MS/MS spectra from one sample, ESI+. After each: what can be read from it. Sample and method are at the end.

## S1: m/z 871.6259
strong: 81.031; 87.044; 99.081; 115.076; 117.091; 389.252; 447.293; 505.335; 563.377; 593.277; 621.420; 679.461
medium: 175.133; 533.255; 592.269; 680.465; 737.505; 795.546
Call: Fragments with one fitting formula: 117.091 C6H13O2+, 115.076 C6H11O2+, 99.081 C6H11O+, 87.044 C4H7O2+. Formula: undetermined. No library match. Eluted at 22.0 min.

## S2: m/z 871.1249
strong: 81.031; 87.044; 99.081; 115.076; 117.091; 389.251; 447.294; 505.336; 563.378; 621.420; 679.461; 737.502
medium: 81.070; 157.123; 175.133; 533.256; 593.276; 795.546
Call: Fragments with one fitting formula: 157.123 C9H17O2+, 117.091 C6H13O2+, 115.076 C6H11O2+, 99.081 C6H11O+, 87.044 C4H7O2+, 81.070 C6H9+. Formula: undetermined. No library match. Eluted at 22.0 min.

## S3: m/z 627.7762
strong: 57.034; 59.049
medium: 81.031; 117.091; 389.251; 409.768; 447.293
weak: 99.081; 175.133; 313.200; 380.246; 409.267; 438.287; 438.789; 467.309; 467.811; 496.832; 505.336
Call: Fragments with one fitting formula: 117.091 C6H13O2+, 99.081 C6H11O+, 59.049 C3H7O+, 57.034 C3H5O+. Formula: undetermined. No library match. Eluted at 22.3 min.

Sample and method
MS platform: Q Exactive HF
Material: river surface water
Setting: river, Luxembourg monitoring
Extract: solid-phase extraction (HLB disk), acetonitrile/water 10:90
Method: LC-HRMS Q Exactive HF, positive mode
Project: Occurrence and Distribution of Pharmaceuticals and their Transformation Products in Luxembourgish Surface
